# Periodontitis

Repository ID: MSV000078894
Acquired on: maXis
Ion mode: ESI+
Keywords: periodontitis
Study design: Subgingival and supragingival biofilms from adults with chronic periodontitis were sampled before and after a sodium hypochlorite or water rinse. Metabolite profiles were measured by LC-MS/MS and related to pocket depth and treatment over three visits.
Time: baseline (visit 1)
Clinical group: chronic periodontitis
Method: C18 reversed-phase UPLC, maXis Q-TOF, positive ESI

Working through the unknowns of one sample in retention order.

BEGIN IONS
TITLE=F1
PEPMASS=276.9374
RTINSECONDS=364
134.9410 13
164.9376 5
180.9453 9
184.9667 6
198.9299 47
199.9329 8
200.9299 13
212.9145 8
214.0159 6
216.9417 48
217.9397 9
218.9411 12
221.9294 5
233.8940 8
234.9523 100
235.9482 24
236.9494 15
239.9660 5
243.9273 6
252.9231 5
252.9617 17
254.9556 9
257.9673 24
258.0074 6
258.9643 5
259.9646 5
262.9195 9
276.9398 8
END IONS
Reads as inorganic or metal-containing ion. (p = 0.80)

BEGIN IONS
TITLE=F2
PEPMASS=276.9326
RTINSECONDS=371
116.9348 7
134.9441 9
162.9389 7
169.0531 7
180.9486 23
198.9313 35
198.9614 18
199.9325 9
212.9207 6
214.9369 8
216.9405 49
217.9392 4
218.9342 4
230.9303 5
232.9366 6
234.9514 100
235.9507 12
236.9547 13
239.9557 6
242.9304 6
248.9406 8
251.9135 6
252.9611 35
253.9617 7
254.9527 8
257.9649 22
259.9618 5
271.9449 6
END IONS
Reads as inorganic or metal-containing ion. (p = 0.80)

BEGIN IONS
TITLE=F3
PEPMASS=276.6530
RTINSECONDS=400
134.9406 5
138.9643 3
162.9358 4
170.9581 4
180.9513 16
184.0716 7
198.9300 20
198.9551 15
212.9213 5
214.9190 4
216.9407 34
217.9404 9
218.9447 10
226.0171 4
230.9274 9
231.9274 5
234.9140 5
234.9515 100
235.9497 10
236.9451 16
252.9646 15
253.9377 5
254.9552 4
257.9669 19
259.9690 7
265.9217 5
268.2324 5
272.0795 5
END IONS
Reads as inorganic or metal-containing ion. (p = 0.80)

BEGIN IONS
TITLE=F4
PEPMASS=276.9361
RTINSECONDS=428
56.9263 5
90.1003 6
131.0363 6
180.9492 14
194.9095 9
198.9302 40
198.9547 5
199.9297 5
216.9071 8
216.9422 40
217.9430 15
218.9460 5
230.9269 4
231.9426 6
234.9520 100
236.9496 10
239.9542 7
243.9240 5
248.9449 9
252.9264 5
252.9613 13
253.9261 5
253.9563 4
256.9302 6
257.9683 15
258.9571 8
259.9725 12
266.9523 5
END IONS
Reads as inorganic or metal-containing ion. (p = 0.80)

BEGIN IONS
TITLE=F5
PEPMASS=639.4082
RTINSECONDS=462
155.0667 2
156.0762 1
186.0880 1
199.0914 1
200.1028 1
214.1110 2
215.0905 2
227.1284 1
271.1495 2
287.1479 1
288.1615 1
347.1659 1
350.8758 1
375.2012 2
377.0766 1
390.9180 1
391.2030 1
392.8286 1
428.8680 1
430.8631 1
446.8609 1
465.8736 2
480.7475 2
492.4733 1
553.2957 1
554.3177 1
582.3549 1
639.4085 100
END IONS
Tentative composition C33H60NaO10+.

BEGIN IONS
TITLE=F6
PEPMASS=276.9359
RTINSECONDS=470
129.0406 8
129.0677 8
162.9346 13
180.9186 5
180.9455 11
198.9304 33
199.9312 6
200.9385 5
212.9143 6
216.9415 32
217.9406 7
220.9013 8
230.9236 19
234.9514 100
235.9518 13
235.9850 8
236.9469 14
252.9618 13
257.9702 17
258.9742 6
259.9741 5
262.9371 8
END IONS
Reads as inorganic or metal-containing ion. (p = 0.80)

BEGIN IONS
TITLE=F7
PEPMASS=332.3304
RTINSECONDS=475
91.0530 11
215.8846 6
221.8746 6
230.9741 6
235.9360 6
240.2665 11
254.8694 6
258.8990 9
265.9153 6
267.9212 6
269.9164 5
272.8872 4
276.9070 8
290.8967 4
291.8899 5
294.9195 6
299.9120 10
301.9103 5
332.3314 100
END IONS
Tentative composition C23H42N+.

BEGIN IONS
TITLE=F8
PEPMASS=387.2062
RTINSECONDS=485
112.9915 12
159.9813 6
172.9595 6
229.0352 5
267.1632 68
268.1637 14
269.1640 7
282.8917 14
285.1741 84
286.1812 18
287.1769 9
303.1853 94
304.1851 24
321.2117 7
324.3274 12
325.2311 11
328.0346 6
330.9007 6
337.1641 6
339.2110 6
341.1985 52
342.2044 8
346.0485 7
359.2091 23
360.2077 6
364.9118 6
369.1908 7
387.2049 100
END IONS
Mass differences fit CO to 359.2091, CH2O2 to 341.1985. Formula candidates: C17H31N4O4S+ (score 0.12, explains 76%).

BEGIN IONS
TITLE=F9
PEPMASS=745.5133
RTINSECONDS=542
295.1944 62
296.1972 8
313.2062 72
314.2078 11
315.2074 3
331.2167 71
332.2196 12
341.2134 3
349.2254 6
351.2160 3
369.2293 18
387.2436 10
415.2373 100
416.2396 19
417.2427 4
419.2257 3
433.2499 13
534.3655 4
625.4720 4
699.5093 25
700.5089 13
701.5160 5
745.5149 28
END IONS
Mass differences fit CH2O2 to 699.5093. Formula candidates: C46H69N2O6+ (score 0.10, explains 100%).

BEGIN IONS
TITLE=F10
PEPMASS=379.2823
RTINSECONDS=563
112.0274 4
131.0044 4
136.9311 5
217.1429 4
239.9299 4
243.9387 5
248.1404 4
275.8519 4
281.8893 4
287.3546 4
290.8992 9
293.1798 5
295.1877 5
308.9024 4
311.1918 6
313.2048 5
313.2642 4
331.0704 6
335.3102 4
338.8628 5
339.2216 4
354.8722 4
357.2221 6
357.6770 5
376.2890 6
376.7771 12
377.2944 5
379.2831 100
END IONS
Tentative composition C21H40NaO4+. Another ion of the same compound would help confirm this.

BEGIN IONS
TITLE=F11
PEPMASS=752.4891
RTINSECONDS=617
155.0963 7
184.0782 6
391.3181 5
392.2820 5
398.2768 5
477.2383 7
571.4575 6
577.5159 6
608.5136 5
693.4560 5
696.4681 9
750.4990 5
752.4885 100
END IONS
Tentative composition C41H71NO9P+. (p = 0.53).
Peak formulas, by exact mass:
- 184.0782: C12H10NO+
- 391.3181: C25H43O3+
- 392.2820: C23H38NO4+
- 477.2383: C26H38O6P+
- 693.4560: C39H66O8P+ loss of C2H5NO
- 696.4681: C38H67NO8P+ loss of C3H4O
- 752.4885: precursor

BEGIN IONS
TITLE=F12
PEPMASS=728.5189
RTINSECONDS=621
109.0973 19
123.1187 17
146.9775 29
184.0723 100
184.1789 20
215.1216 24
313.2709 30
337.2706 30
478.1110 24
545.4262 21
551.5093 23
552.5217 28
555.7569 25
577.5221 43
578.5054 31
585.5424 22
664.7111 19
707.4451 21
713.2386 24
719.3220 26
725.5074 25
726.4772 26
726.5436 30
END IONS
Tentative composition C38H76NNaO8P+. Another ion of the same compound would help confirm this. (p = 0.78).
Peak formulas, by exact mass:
- 123.1187: C9H15+
- 313.2709: C19H37O3+
- 545.4262: C29H63NaO5P+
- 551.5093: C35H67O4+

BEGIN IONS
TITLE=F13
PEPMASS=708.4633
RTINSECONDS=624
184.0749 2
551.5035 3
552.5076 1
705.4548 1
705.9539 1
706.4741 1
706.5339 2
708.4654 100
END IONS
Tentative composition C39H67NO8P+. A better scan would help confirm this.

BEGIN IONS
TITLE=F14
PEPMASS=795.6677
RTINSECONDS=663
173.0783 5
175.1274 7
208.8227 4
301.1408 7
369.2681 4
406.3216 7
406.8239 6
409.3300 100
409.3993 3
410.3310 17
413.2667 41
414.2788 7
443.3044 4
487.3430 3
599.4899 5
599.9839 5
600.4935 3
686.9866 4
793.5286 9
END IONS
Tentative composition C46H92NaO8+. (p = 0.66).
Peak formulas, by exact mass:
- 173.0783: C6H14NaO4+

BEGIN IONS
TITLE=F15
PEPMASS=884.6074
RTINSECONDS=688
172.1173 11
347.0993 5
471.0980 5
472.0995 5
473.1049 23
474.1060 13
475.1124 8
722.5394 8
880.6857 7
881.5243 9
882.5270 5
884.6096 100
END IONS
Tentative composition C46H87NNaO13+. A better scan would help confirm this.

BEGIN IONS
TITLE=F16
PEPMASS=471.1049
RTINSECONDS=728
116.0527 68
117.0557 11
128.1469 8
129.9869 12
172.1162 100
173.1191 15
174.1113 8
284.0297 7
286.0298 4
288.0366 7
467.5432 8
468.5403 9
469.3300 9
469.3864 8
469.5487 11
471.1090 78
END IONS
Formula candidates: C19H23N2O10S+ (score 0.11, explains 69%).

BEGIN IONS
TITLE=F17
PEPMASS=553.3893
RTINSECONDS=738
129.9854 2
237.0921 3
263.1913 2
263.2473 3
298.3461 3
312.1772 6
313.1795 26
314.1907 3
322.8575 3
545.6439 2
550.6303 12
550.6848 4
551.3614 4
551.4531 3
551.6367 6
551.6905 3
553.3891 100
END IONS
Tentative composition C30H58NaO5S+. A better scan would help confirm this. (p = 0.69).
Peak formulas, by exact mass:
- 313.1795: C15H30NaO3S+
- 553.3891: precursor
Structure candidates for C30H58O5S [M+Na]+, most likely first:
- Didodecyl 3,3'-sulphinylbispropionate, CCCCCCCCCCCCOC(=O)CC[S+]([O-])CCC(=O)OCCCCCCCCCCCC (24%)
- something else (76%)

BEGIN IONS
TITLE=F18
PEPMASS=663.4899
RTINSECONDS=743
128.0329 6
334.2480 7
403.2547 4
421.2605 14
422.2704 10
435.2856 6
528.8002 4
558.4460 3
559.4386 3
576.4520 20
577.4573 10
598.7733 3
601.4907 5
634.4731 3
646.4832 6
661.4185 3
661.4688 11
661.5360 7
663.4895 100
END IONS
Tentative composition C36H68N2NaO7+. (p = 0.53).
Peak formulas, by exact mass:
- 421.2605: C22H38NaO6+
- 435.2856: C22H40N2NaO5+
- 558.4460: C33H61NNaO4+
- 601.4907: C35H66N2NaO4+ loss of CH2O3
- 634.4731: C35H65NNaO7+ loss of CH3N
- 663.4895: precursor
Structure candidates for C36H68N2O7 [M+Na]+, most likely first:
- CC(C)CCCCCCCCCCCC(=O)OC(CCCCCCCCCCC(C)C)CC(=O)NCC(=O)NC(CO)C(=O)O (46%)
- something else (54%)

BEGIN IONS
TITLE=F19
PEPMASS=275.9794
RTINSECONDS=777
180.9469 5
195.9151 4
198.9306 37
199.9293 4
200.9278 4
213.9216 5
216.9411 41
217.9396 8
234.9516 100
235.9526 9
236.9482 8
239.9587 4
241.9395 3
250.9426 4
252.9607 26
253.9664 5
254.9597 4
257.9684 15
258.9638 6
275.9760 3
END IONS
Reads as inorganic or metal-containing ion. (p = 0.80)
